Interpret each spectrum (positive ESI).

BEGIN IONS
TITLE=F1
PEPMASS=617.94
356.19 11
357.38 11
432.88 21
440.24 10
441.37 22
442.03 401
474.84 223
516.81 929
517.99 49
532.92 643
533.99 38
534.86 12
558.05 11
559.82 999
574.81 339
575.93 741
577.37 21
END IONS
Reads as inorganic or metal-containing ion. Observed at 15.6 min.

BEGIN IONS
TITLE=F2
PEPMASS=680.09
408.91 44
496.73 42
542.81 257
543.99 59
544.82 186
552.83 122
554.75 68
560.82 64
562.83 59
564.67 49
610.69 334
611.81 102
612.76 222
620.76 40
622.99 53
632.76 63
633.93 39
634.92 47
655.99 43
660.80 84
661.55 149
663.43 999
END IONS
Reads as inorganic or metal-containing ion. Observed at 45.0 min.

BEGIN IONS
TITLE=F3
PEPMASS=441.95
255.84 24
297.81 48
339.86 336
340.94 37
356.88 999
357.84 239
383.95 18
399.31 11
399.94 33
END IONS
Reads as inorganic or metal-containing ion. Observed at 15.9 min.

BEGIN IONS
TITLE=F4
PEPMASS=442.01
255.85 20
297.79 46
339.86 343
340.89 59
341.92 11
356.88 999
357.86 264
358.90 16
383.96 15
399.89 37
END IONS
Reads as inorganic or metal-containing ion. Observed at 15.0 min.

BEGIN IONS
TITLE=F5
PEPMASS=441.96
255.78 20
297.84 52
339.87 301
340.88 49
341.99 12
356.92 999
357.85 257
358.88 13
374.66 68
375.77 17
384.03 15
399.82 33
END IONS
Reads as inorganic or metal-containing ion. Observed at 15.5 min.

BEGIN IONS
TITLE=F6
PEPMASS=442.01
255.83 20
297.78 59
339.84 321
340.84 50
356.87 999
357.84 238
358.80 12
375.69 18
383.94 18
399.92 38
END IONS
Reads as inorganic or metal-containing ion. Observed at 15.1 min.

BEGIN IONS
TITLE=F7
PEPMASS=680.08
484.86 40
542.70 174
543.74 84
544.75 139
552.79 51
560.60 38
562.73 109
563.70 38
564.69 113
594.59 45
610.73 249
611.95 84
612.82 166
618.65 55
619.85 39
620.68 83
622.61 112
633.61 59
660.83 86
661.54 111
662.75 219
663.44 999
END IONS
Reads as inorganic or metal-containing ion. Observed at 51.2 min.

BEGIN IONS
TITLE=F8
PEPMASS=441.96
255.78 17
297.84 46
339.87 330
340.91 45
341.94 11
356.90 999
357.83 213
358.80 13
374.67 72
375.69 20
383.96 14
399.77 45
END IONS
Reads as inorganic or metal-containing ion. Observed at 15.4 min.

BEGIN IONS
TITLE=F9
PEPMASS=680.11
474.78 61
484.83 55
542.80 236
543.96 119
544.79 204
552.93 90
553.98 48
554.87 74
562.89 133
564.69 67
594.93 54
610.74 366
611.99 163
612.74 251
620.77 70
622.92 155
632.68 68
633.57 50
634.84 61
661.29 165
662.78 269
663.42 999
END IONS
Reads as inorganic or metal-containing ion. Observed at 46.4 min.

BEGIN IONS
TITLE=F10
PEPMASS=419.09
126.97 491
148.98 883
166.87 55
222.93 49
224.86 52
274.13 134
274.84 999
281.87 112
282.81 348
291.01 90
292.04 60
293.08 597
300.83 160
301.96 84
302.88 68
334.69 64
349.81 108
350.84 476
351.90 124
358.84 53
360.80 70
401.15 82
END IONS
Reads as inorganic or metal-containing ion. Observed at 51.2 min.

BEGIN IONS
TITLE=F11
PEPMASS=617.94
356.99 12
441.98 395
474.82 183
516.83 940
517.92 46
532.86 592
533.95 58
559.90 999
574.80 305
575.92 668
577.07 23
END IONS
Reads as inorganic or metal-containing ion. Observed at 14.8 min.

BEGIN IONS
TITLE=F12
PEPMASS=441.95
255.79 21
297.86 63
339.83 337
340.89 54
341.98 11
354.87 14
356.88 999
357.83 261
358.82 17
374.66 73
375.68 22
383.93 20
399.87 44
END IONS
Reads as inorganic or metal-containing ion. Observed at 15.6 min.

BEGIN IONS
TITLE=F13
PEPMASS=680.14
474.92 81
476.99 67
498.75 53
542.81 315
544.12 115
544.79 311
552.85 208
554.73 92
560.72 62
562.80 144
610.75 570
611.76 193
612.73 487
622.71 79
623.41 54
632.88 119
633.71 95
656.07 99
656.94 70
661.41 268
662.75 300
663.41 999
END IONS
Reads as inorganic or metal-containing ion. Observed at 42.5 min.

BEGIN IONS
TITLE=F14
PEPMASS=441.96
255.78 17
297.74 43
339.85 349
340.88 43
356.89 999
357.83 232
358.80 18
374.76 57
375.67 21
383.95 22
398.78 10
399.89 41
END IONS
Reads as inorganic or metal-containing ion. Observed at 15.8 min.

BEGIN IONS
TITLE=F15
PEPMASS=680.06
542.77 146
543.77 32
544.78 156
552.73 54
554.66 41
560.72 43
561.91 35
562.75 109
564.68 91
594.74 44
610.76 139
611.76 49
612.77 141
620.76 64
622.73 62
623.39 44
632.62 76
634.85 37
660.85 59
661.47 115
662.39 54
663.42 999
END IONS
Reads as inorganic or metal-containing ion. Observed at 57.1 min.

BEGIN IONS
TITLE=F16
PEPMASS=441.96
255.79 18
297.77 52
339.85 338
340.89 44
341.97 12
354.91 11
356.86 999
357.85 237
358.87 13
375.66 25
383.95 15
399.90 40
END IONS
Reads as inorganic or metal-containing ion. Observed at 15.2 min.

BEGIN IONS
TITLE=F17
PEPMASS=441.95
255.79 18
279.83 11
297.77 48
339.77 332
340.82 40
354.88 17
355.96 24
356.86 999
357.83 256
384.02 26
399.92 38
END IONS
Reads as inorganic or metal-containing ion. Observed at 16.0 min.

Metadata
Source: Pelagomonas sp.
Instrument: LTQ XL
Preparation in this study: Total lipid extracts of phytoplankton cultures analysed by LC-MS on an LTQ XL in positive ion mode.
Study design: Total lipid extracts of five marine eukaryotic phytoplankton cultures were profiled by intact polar lipid mass spectrometry in positive mode. The design compares lipid profiles across different phytoplankton species, with one Pelagomonas culture grown without iron.
Strain: CCMP1756
Method: LTQ XL, positive mode
Extract: total lipid extract
Medium: iron-free medium
Dataset: Eukaryotic marine phytoplankton cultures total lipid extracts positive mode
Repository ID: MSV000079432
